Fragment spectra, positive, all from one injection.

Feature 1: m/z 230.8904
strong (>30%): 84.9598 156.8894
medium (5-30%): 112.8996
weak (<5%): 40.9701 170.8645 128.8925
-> Likely inorganic or metal-containing ion.

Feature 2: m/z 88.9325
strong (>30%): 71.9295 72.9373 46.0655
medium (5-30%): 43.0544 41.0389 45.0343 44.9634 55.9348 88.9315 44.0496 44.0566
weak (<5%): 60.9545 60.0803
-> Reads as iron adduct ion (FeHO2+).

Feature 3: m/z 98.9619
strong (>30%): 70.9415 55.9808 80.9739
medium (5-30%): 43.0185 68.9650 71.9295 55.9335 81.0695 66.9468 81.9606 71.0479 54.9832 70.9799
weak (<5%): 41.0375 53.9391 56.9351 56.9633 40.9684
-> Likely inorganic or metal-containing ion.

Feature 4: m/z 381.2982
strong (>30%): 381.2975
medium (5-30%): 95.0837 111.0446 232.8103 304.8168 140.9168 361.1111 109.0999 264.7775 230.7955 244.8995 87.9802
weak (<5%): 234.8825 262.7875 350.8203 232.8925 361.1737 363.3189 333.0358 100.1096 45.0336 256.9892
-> Best ion formula, uncertain: C21H42NaO4+.

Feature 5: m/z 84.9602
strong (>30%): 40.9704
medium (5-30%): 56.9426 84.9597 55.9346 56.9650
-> Likely inorganic or metal-containing ion.

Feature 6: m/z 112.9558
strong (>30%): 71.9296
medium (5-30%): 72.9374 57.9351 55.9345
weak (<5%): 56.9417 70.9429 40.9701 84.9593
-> Likely inorganic or metal-containing ion.

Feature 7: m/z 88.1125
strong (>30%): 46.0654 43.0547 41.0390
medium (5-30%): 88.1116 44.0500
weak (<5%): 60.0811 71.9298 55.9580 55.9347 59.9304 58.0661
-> Losses from the precursor: C3H6 to 46.0654, C2H7N to 43.0547. Likely formula C5H13N ([M+H]+, ion C5H14N+).
Structure candidates for C5H13N [M+H]+, most likely first: N-ethylpropan-1-amine, CCCNCC (0.16); N,N-dimethylpropan-1-amine, CCCN(C)C (0.08); N-ethylpropan-2-amine, CCNC(C)C (0.04); methanidyl-methyl-propan-2-ylazanium, [CH2-][NH+](C)C(C)C (0.03); not listed (0.69)

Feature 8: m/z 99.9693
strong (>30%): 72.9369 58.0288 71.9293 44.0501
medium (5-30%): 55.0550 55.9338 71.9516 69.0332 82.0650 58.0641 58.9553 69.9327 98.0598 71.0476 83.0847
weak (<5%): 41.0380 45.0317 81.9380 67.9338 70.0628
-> Unknown.

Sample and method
Source: Homo sapiens
Instrument: 6545 Q-TOF LC/MS
Dose: 05 uL injection
Dataset: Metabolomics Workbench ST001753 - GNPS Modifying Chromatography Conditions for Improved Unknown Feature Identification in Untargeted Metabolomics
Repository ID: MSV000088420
